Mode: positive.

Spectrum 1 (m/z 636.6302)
170.154 33
324.326 999 C21H42NO+
325.329 221
342.336 260 C21H44NO2+
343.340 61
633.450 80
634.456 37
Assignment: Ion C41H82NO3+, likely [M+H]+ of C41H81NO3; structure open. RT = 444 s

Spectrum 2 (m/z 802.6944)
147.116 41
149.131 30
161.133 44 C12H17+
175.147 37
189.166 37
201.161 153
215.180 57 C16H23+
229.192 35
237.184 54 C15H25O2+
243.177 22
243.207 29
249.182 72
251.123 26
251.197 52
263.199 41 C17H27O2+
297.256 23
303.231 81 C20H31O2+
305.244 29
321.258 54 C24H33+
331.266 49
332.262 22
339.267 73 C24H35O+
357.273 54
358.276 32
399.327 36
413.342 999 C28H45O2+
414.342 256
415.344 53
Assignment: Tentative composition C50H92NO6+. RT = 454 s

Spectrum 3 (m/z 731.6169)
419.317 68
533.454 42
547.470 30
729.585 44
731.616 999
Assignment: Tentative composition C44H84NaO6+. This scan alone may not settle the call. RT = 456 s

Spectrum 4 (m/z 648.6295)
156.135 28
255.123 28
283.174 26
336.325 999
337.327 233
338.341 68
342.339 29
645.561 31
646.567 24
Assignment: Formula candidates: C42H82NO3+ (46% of fragment height). RT = 457 s

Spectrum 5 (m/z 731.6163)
419.314 47 C26H43O4+
420.323 21 C26H44O4+•
477.391 37 C30H53O4+
519.439 28 C33H59O4+
533.451 41
534.458 12
547.469 49 C35H63O4+
548.474 15
687.447 41
688.446 25
728.622 11
729.608 11
731.617 999 precursor
Assignment: Tentative composition C46H83O6+. RT = 467 s

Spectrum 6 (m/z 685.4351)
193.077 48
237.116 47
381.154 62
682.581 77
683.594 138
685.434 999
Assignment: Ion formula C42H63NaO4P+; adduct and structure open. This ion alone may not settle the call. RT = 470 s

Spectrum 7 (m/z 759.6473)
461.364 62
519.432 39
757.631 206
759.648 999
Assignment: Tentative composition C46H88NaO6+. This scan alone may not settle the call. RT = 480 s

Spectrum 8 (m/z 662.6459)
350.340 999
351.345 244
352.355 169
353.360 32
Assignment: Formula candidates: C43H84NO3+ (45% of fragment height). Top candidate: [M+H]+ of C43H83NO3. RT = 508 s

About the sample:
Mass spectrometer: maXis
Material: synthetic acyl ester mixture with fatty acid C21:0
Run type: standard
Method: LC-MS/MS, maXis Q-ToF, positive mode
Dataset: Synthetic mixtures of acyl esters
Accession: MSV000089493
